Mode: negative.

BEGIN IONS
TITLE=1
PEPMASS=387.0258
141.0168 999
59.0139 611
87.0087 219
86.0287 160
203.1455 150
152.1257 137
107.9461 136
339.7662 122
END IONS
Reads as salt cluster ion (C10H15O10Na4-). The spectrum may be mixed. Eluted at 26.7 min. CE 30.

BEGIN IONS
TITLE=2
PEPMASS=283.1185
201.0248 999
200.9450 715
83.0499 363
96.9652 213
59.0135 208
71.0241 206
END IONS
Best ion formula, uncertain: C14H19O6-. This ion alone may not settle the call. The spectrum may be mixed. Eluted at 26.8 min. CE 30.

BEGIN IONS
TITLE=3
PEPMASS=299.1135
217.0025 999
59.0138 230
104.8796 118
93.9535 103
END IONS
Best ion formula, uncertain: C14H19O7-. Possibly formed in the source. Much of the strong signal is not assigned to this ion. The spectrum may be mixed. Eluted at 26.8 min. CE 30.

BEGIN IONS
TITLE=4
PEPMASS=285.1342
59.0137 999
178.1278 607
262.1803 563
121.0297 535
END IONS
Best ion formula, uncertain: C14H21O6-. The spectrum may be mixed. Eluted at 26.8 min. CE 30.
Peak formulas, by exact mass: m/z 121.0297 C7H5O2- (C7H16O4 lost); m/z 59.0137 C2H3O2-

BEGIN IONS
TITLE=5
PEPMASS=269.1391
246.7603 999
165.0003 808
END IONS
Best ion formula, uncertain: C14H21O5-. A better scan would help confirm this. The spectrum may be mixed. Eluted at 26.8 min. CE 30.

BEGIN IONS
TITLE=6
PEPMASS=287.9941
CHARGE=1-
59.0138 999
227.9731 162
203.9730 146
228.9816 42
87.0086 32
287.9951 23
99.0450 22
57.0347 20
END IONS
Precursor loses C2H4O2 to 227.9731. Candidate ion formulas, none certain: C8H8N3O5P2- (83% of fragment height); C6H11NO8PS- (93% of fragment height). The first would be C8H9N3O5P2 as [M-H]-. Assuming C8H8N3O5P2-: main product ions: 227.9731 C6H4N3O3P2-, 203.9730 C4H4N3O3P2-, 59.0138 C2H3O2-. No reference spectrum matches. Eluted at 26.8 min. CE 30.

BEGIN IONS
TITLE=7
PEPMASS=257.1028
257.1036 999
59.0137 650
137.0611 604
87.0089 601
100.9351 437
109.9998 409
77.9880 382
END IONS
Best ion formula, uncertain: C12H17O6-. The spectrum may be mixed. Eluted at 26.8 min. CE 30.
Peak formulas, by exact mass: m/z 257.1036 C12H17O6- precursor; m/z 137.0611 C8H9O2- (C4H8O4 lost); m/z 87.0089 C3H3O3- (C9H14O3 lost); m/z 59.0137 C2H3O2- (C10H14O4 lost)

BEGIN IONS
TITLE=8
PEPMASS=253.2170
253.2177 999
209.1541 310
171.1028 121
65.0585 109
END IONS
Ion C16H29O2-, likely [M-H]- of C16H30O2; structure open. Eluted at 26.8 min. CE 30.
Peak formulas, by exact mass: m/z 253.2177 C16H29O2- precursor; m/z 209.1541 C13H21O2- (C3H8 lost)

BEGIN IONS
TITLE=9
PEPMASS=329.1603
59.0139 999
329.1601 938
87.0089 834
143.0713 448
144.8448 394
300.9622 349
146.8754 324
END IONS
Best ion formula, uncertain: C16H25O7-. A better scan would help confirm this. Eluted at 26.8 min. CE 30.
Peak formulas, by exact mass: m/z 329.1601 C16H25O7- precursor; m/z 143.0713 C7H11O3- (C9H14O4 lost); m/z 87.0089 C3H3O3-; m/z 59.0139 C2H3O2-

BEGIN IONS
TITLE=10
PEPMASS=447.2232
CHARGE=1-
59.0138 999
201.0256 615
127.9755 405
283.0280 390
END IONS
Best ion formula, uncertain: C21H35O10-. A better scan would help confirm this. The spectrum may be mixed. Eluted at 26.8 min. CE 30.
Peak formulas, by exact mass: m/z 201.0256 C4H9O9-; m/z 127.9755 C4O5-•; m/z 59.0138 C2H3O2-

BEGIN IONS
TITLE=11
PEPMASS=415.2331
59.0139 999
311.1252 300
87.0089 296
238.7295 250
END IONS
Best ion formula, uncertain: C21H35O8-. The spectrum may be mixed. Eluted at 26.8 min. CE 30.
Peak formulas, by exact mass: m/z 87.0089 C3H3O3-; m/z 59.0139 C2H3O2-

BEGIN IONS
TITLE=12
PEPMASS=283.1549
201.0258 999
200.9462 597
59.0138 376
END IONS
Best ion formula, uncertain: C15H23O5-. A better scan would help confirm this. The spectrum may be mixed. Eluted at 26.8 min. CE 30.

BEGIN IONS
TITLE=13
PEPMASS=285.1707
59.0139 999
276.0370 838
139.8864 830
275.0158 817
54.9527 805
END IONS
Best ion formula, uncertain: C15H25O5-. A better scan would help confirm this. Much of the strong signal is not assigned to this ion. The spectrum may be mixed. Eluted at 26.8 min. CE 30.

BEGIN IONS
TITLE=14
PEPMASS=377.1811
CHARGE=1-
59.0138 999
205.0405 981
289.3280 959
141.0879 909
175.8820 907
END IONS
Best ion formula, uncertain: C17H29O9-. Much of the strong signal is not assigned to this ion. The spectrum may be mixed. Eluted at 26.8 min. CE 30.

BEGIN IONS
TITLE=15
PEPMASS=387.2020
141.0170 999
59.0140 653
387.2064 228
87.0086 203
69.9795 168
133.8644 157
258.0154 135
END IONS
Best ion formula, uncertain: C19H31O8-. A better scan would help confirm this. Much of the strong signal is not assigned to this ion. The spectrum may be mixed. Eluted at 26.8 min. CE 30.

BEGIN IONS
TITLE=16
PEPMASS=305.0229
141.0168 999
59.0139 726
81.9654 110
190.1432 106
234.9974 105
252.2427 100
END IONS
Reads as salt cluster ion (C8H12O8Na3-). A better scan would help confirm this. The spectrum may be mixed. Eluted at 26.8 min. CE 30.

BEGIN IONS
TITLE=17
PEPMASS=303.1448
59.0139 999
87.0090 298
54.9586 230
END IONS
Best ion formula, uncertain: C14H23O7-. The spectrum may be mixed. Eluted at 26.8 min. CE 30.
Peak formulas, by exact mass: m/z 87.0090 C3H3O3-; m/z 59.0139 C2H3O2-

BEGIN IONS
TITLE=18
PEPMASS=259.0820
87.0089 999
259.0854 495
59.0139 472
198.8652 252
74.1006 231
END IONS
Ion C11H15O7-, likely [M-H]- of C11H16O7; structure open. The spectrum may be mixed. Eluted at 26.8 min. CE 30.
Structure candidates for C11H16O7 [M-H]-, most likely first: CC(=O)OC1C(C)OC(O)(C(C)=O)C1(O)C(C)=O (0.09); CC(=O)C1(O)OC(C)C(O)(C(C)=O)C1(O)C(C)=O (0.07); CCCCC(=O)OCC(O)C1OC(=O)C(O)=C1O (0.04); not listed (0.80)
Peak formulas, by exact mass: m/z 87.0089 C3H3O3- (C8H12O4 lost); m/z 59.0139 C2H3O2-

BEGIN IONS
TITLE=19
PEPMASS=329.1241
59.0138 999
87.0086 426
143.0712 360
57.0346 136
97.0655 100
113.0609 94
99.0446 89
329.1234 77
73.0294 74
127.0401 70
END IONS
Best ion formula, uncertain: C15H21O8-. A better scan would help confirm this. The spectrum may be mixed. Eluted at 26.8 min. CE 30.
Peak formulas, by exact mass: m/z 329.1234 C15H21O8- precursor; m/z 143.0712 C7H11O3- (C8H10O5 lost); m/z 127.0401 C6H7O3-; m/z 113.0609 C6H9O2-; m/z 99.0446 C5H7O2-; m/z 97.0655 C6H9O-; m/z 87.0086 C3H3O3-; m/z 73.0294 C3H5O2-; m/z 59.0138 C2H3O2-; m/z 57.0346 C3H5O-

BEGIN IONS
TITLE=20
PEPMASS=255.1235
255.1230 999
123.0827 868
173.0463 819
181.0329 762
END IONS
Ion formula C13H19O5-; adduct and structure open. A better scan would help confirm this. The spectrum may be mixed. Eluted at 26.8 min. CE 30.

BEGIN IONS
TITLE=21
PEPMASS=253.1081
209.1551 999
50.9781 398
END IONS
Best ion formula, uncertain: C13H17O5-. This ion alone may not settle the call. The spectrum may be mixed. Eluted at 26.8 min. CE 30.

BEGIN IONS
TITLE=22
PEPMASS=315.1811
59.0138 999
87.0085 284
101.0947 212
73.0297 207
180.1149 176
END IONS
Best ion formula, uncertain: C16H27O6-. The spectrum may be mixed. Eluted at 26.8 min. CE 30.
Peak formulas, by exact mass: m/z 180.1149 C11H16O2-•; m/z 87.0085 C3H3O3-; m/z 73.0297 C3H5O2-; m/z 59.0138 C2H3O2-

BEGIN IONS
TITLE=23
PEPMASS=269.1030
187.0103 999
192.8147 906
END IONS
Best ion formula, uncertain: C13H17O6-. A better scan would help confirm this. The spectrum may be mixed. Eluted at 26.8 min. CE 30.

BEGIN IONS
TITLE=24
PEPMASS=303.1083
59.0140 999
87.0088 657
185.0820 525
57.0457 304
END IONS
Best ion formula, uncertain: C13H19O8-. The spectrum may be mixed. Eluted at 26.8 min. CE 30.
Peak formulas, by exact mass: m/z 185.0820 C9H13O4- (C4H6O4 lost); m/z 87.0088 C3H3O3-; m/z 59.0140 C2H3O2-

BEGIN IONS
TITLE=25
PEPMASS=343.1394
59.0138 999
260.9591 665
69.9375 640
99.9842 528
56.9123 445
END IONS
Best ion formula, uncertain: C16H23O8-. A better scan would help confirm this. Much of the strong signal is not assigned to this ion. The spectrum may be mixed. Eluted at 26.8 min. CE 30.

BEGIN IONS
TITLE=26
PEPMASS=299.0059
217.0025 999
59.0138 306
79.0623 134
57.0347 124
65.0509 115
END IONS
No confident formula. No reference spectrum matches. The spectrum may be mixed. Eluted at 26.8 min. CE 30.

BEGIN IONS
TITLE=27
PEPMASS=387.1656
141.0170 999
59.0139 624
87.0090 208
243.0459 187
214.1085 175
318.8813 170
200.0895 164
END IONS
Best ion formula, uncertain: C18H27O9-. A better scan would help confirm this. Much of the strong signal is not assigned to this ion. The spectrum may be mixed. Eluted at 26.8 min. CE 30.

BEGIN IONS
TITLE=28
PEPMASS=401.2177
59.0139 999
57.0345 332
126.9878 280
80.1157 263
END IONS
Best ion formula, uncertain: C20H33O8-. The spectrum may be mixed. Eluted at 26.8 min. CE 30.
Peak formulas, by exact mass: m/z 126.9878 CH3O7-; m/z 59.0139 C2H3O2-; m/z 57.0345 C3H5O-

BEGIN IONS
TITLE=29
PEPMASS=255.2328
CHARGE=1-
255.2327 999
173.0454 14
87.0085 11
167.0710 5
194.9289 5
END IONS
Ion formula C16H31O2-; adduct and structure open. A better scan would help confirm this. Eluted at 26.8 min. CE 30.

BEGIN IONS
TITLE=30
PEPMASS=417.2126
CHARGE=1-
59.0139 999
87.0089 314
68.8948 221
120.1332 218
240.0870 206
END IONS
Best ion formula, uncertain: C20H33O9-. Eluted at 26.8 min. CE 30.
Peak formulas, by exact mass: m/z 87.0089 C3H3O3-; m/z 59.0139 C2H3O2-

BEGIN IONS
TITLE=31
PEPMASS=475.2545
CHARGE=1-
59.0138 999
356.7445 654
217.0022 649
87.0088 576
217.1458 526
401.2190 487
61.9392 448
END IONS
Best ion formula, uncertain: C23H39O10-. This ion alone may not settle the call. Eluted at 26.8 min. CE 30.

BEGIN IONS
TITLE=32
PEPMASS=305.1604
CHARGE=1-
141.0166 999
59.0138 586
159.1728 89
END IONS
Ion formula C14H25O7-; adduct and structure open. This ion alone may not settle the call. Much of the strong signal is not assigned to this ion. The spectrum may be mixed. Eluted at 26.8 min. CE 30.

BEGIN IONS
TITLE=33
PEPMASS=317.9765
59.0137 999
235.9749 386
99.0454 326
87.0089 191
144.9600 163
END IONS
No confident formula. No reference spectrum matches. The spectrum may be mixed. Eluted at 26.8 min. CE 30.

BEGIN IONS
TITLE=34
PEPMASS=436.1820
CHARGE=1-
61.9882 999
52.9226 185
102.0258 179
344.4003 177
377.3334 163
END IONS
Candidate ion formulas, none certain: C18H30NO11- (37% of fragment height). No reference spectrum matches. The spectrum may be mixed. Eluted at 26.8 min. CE 30.

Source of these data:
Species: Caenorhabditis elegans
Acquired on: Thermo Orbitrap ID-X Tribrid
Study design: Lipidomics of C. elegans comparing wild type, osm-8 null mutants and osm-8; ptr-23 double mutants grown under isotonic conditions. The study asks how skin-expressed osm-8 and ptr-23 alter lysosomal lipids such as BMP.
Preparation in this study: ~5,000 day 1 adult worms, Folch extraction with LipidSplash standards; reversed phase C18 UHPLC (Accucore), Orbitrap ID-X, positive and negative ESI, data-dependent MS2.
Method: negative mode lipidomics, C18
Medium: NGM plates with OP50, 51 mM NaCl
Genotype: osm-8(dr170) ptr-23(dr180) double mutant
Material: whole worms (day 1 adults)
Time: day 1 adult
Study: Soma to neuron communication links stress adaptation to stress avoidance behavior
